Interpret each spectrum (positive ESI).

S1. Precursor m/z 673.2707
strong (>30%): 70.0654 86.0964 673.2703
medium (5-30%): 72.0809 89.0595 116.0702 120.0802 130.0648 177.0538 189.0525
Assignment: By mass alone: 130.0648 C9H8N+, 120.0802 C8H10N+, 116.0702 C5H10NO2+, 89.0595 C4H9O2+, 86.0964 C5H12N+, 72.0809 C4H10N+, 70.0654 C4H8N+. Often a marker: 130.0648 (indole methylene), 120.0802 (phenylalanine immonium), 89.0595 (polyethylene glycol unit); isomers are possible. Elutes at 3.0 min.

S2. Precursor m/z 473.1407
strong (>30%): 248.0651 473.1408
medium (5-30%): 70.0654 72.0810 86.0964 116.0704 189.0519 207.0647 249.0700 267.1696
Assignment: By mass alone: 116.0704 C5H10NO2+, 86.0964 C5H12N+, 72.0810 C4H10N+, 70.0654 C4H8N+. Often a marker: 86.0964 (leucine or isoleucine immonium); isomers are possible. Elutes at 3.0 min.

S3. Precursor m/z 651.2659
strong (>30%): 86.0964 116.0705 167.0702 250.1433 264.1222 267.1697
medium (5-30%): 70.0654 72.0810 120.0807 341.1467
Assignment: By mass alone: 120.0807 C8H10N+, 116.0705 C5H10NO2+, 86.0964 C5H12N+, 72.0810 C4H10N+, 70.0654 C4H8N+. Often a marker: 120.0807 (phenylalanine immonium), 86.0964 (leucine or isoleucine immonium), 70.0654 (proline immonium); isomers are possible. Elutes at 3.0 min.

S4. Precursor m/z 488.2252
strong (>30%): 70.0654 [C4H8N+] 86.0965 [C5H12N+] 263.1385 [C14H19N2O3+] 302.1490 [C16H20N3O3+]
medium (5-30%): 130.0650 [C9H8N+] 159.0917 [C10H11N2+] 170.0600 [C11H8NO+] 177.0545 [C10H9O3+] 188.0705 [C11H10NO2+] 229.1545 [C11H21N2O3+]
Assignment: Likely NC(Cc1c[nH]c2ccccc12)C(=O)N1CCCC1C(=O)NC(Cc1c[nH]c2ccccc12)C(=O)O or a close isomer (C27H29N5O4, [M+H]+). Elutes at 3.1 min.
Structure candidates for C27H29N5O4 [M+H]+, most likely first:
- NC(Cc1c[nH]c2ccccc12)C(=O)N1CCCC1C(=O)NC(Cc1c[nH]c2ccccc12)C(=O)O (72%)
- not listed (28%)

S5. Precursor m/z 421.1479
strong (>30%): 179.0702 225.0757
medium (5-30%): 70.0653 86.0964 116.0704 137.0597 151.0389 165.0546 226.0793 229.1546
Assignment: By mass alone: 116.0704 C5H10NO2+, 86.0964 C5H12N+, 70.0653 C4H8N+. Often a marker: 86.0964 (leucine or isoleucine immonium); isomers are possible. Elutes at 3.1 min.

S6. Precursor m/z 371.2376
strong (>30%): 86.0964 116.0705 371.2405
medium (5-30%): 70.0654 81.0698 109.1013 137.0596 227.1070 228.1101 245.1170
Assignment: By mass alone: 116.0705 C5H10NO2+, 109.1013 C8H13+, 86.0964 C5H12N+, 81.0698 C6H9+, 70.0654 C4H8N+. Often a marker: 86.0964 (leucine or isoleucine immonium), 70.0654 (proline immonium); isomers are possible. Elutes at 3.1 min.

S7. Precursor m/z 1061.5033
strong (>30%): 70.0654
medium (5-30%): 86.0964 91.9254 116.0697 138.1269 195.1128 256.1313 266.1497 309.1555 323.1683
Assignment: By mass alone: 138.1269 C9H16N+, 116.0697 C5H10NO2+, 86.0964 C5H12N+, 70.0654 C4H8N+. Often a marker: 86.0964 (leucine or isoleucine immonium), 70.0654 (proline immonium); isomers are possible. Elutes at 3.1 min.

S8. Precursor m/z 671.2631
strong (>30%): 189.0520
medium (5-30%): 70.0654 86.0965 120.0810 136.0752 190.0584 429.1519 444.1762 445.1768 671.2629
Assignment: By mass alone: 120.0810 C8H10N+, 86.0965 C5H12N+, 70.0654 C4H8N+. Often a marker: 86.0965 (leucine or isoleucine immonium), 70.0654 (proline immonium); isomers are possible. Elutes at 3.1 min.

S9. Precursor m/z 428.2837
strong (>30%): 59.0495 [C3H7O+] 131.0701 [C6H11O3+]
medium (5-30%): 70.0654 86.0964 89.0597 [C4H9O2+] 103.0752 [C5H11O2+] 117.0907 [C6H13O2+] 132.0738
weak (<5%): 116.0705 189.1120 [C9H17O4+]
Assignment: C19H42NO9+; most likely C19H38O9 as [M+NH4]+. No structure assigned. Elutes at 3.2 min.

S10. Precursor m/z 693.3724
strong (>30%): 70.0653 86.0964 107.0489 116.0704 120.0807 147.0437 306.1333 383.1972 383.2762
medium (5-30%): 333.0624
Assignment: By mass alone: 120.0807 C8H10N+, 116.0704 C5H10NO2+, 86.0964 C5H12N+, 70.0653 C4H8N+. Often a marker: 120.0807 (phenylalanine immonium), 86.0964 (leucine or isoleucine immonium), 70.0653 (proline immonium); isomers are possible. Elutes at 3.2 min.

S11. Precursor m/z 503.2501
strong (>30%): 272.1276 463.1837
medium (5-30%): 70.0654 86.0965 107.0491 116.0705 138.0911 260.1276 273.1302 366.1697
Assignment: By mass alone: 116.0705 C5H10NO2+, 86.0965 C5H12N+, 70.0654 C4H8N+. Often a marker: 86.0965 (leucine or isoleucine immonium); isomers are possible. Elutes at 3.2 min.

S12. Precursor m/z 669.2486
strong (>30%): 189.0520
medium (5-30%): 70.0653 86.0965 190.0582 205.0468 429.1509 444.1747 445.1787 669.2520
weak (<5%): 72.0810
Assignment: By mass alone: 86.0965 C5H12N+, 70.0653 C4H8N+. Elutes at 3.2 min.

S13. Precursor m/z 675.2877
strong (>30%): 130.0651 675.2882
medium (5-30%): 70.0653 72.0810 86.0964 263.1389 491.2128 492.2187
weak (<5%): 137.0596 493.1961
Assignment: By mass alone: 130.0651 C9H8N+, 86.0964 C5H12N+, 72.0810 C4H10N+, 70.0653 C4H8N+. Often a marker: 130.0651 (indole methylene), 86.0964 (leucine or isoleucine immonium), 70.0653 (proline immonium); isomers are possible. Elutes at 3.2 min.

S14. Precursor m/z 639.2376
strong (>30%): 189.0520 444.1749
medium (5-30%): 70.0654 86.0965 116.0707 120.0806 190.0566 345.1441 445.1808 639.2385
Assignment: By mass alone: 120.0806 C8H10N+, 116.0707 C5H10NO2+, 86.0965 C5H12N+, 70.0654 C4H8N+. Often a marker: 86.0965 (leucine or isoleucine immonium); isomers are possible. Elutes at 3.2 min.

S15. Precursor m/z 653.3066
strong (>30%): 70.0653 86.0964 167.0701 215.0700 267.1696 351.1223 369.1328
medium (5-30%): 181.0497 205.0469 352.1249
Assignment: By mass alone: 86.0964 C5H12N+, 70.0653 C4H8N+. Often a marker: 86.0964 (leucine or isoleucine immonium), 70.0653 (proline immonium); isomers are possible. Elutes at 3.2 min.

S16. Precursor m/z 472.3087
strong (>30%): 59.0496 [C3H7O+] 131.0702 [C6H11O3+]
medium (5-30%): 70.0653 86.0964 89.0597 [C4H9O2+] 103.0753 [C5H11O2+] 117.0906 [C6H13O2+] 132.0734 180.1013 [C10H14NO2+] 199.1802
Assignment: Ion formula probably C21H46NO10+. A better scan would help confirm this. Elutes at 3.2 min.

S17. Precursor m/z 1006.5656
strong (>30%): 70.0654 [C4H8N+] 136.0754 [C8H10NO+] 203.1025 311.1383 [C18H19N2O3+]
medium (5-30%): 86.0963 [C5H12N+] 120.0807 [C8H10N+] 169.1332 [C9H17N2O+] 283.1438 [C17H19N2O2+] 332.1954 399.2250
Assignment: Ion formula probably C51H76N9O12+. Elutes at 3.3 min.

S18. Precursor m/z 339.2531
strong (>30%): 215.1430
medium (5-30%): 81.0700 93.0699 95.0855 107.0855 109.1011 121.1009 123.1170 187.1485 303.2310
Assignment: Losses from the precursor: 2 H2O to 303.2310. By mass alone: 123.1170 C9H15+, 121.1009 C9H13+, 109.1011 C8H13+, 107.0855 C8H11+, 95.0855 C7H11+, 93.0699 C7H9+, 81.0700 C6H9+. Elutes at 3.3 min.

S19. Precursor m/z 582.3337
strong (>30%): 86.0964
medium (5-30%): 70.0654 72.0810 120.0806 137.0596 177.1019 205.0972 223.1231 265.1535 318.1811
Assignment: By mass alone: 120.0806 C8H10N+, 86.0964 C5H12N+, 72.0810 C4H10N+, 70.0654 C4H8N+. Often a marker: 120.0806 (phenylalanine immonium), 86.0964 (leucine or isoleucine immonium); isomers are possible. Elutes at 3.3 min.

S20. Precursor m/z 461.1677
strong (>30%): 177.0544 [C10H9O3+] 461.1679 [C24H26N2NaO6+ (precursor)]
medium (5-30%): 70.0654 [C4H8N+] 86.0964 [C5H12N+] 116.0704 [C5H10NO2+] 120.0809 [C8H10N+] 130.0495 [C5H8NO3+] 199.0362 [C10H8NaO3+] 263.1375 268.0948
Assignment: C24H26N2NaO6+; most likely C24H26N2O6 as [M+Na]+. No structure assigned. Class: Cinnamic acids and derivatives. Elutes at 3.3 min.
Structure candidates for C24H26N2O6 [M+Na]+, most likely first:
- COc1cc(C=CC(=O)NCC=CCNC(=O)C=Cc2ccc(O)c(OC)c2)ccc1O (in silico) (10%)
- COc1cc(C=CC(=O)NC2CCC2NC(=O)C=Cc2ccc(O)c(OC)c2)ccc1O (in silico) (5%)
- COc1ccc(C=CC(=O)NC2CC(NC(=O)C=Cc3ccc(OC)c(O)c3)C2)cc1O (4%)
- COc1cc(C=CC(=O)N2CCN(C(=O)C=Cc3ccc(O)c(OC)c3)CC2)ccc1O (3%)
- not listed (78%)

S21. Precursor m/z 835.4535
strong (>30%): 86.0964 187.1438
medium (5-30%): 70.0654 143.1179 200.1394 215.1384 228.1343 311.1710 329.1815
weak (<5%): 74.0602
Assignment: By mass alone: 143.1179 C7H15N2O+, 86.0964 C5H12N+, 70.0654 C4H8N+. Often a marker: 86.0964 (leucine or isoleucine immonium), 70.0654 (proline immonium); isomers are possible. Elutes at 3.3 min.

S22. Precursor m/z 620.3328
strong (>30%): 206.1174 [C12H16NO2+] 277.1903 [C16H25N2O2+] 454.2691 [C26H36N3O4+]
medium (5-30%): 86.0965 [C5H12N+] 107.0490 [C7H7O+] 207.1207 250.1068 [C13H16NO4+] 278.1934 455.2709 472.2800 [C26H38N3O5+]
Assignment: Ion formula probably C35H46N3O7+. A better scan would help confirm this. Elutes at 3.3 min.

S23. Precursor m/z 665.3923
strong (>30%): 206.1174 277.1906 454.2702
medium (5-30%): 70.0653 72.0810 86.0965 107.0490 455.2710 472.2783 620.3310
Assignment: By mass alone: 86.0965 C5H12N+, 72.0810 C4H10N+, 70.0653 C4H8N+. Often a marker: 86.0965 (leucine or isoleucine immonium); isomers are possible. Elutes at 3.3 min.

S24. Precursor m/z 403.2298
strong (>30%): 331.2086 [C15H32NaO6+ (loss of C3H4O2)] 403.2300 [C18H36NaO8+ (precursor)]
medium (5-30%): 332.2120
Assignment: C18H36NaO8+; most likely C18H36O8 as [M+Na]+. No structure assigned. A better scan would help confirm this. Elutes at 3.3 min.
Structure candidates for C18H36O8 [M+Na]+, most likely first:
- CC(O)COC(C)COC(C)COC(C)COC(C)COCCC(=O)O (23%)
- CCC(C)COCCOCCOCCOCCOCCOCCC(=O)O (9%)
- not listed (68%)

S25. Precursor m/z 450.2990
strong (>30%): 110.0712 [C5H8N3+] 137.0594 [C8H9O2+] 156.0766 [C6H10N3O2+] 450.2960 [C24H40N3O5+ (precursor)]
medium (5-30%): 70.0654 [C4H8N+] 72.0810 [C4H10N+] 86.0963 [C5H12N+] 98.0600 [C5H8NO+] 115.0867 [C5H11N2O+] 404.2912 [C23H38N3O3+ (loss of CH2O2)]
Assignment: Ion formula probably C24H40N3O5+. Elutes at 3.3 min.

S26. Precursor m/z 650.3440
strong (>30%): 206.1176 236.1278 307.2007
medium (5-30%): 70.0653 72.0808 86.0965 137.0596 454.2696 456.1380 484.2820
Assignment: By mass alone: 86.0965 C5H12N+, 72.0808 C4H10N+, 70.0653 C4H8N+. Often a marker: 86.0965 (leucine or isoleucine immonium); isomers are possible. Elutes at 3.3 min.

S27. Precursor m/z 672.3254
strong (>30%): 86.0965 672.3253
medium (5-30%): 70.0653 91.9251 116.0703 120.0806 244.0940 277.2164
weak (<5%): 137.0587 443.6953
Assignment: By mass alone: 120.0806 C8H10N+, 116.0703 C5H10NO2+, 86.0965 C5H12N+, 70.0653 C4H8N+. Often a marker: 120.0806 (phenylalanine immonium), 86.0965 (leucine or isoleucine immonium), 70.0653 (proline immonium); isomers are possible. Formula candidates: C25H54NO19+ (score 0.13, explains 81%). Elutes at 3.3 min.

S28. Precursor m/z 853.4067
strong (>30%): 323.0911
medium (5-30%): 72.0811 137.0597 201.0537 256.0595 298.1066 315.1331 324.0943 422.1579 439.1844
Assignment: By mass alone: 72.0811 C4H10N+. Elutes at 3.3 min.

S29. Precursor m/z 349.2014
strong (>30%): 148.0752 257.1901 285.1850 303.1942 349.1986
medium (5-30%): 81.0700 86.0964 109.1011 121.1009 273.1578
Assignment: Losses from the precursor: CH2O2 + H2O to 285.1850. By mass alone: 121.1009 C9H13+, 109.1011 C8H13+, 86.0964 C5H12N+, 81.0700 C6H9+. Often a marker: 86.0964 (leucine or isoleucine immonium); isomers are possible. Elutes at 3.4 min.

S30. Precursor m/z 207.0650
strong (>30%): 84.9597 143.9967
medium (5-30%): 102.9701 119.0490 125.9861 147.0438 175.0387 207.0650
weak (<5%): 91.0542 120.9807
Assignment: Probably not a sample metabolite as such: calcium adduct ion, CaC5H15N2O4+. Elutes at 3.4 min.

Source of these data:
Organism or sample type: Mus musculus
Mass spectrometer: Q Exactive
This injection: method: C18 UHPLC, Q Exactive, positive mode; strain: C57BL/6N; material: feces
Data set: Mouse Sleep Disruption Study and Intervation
Tags: Sleep Disruption
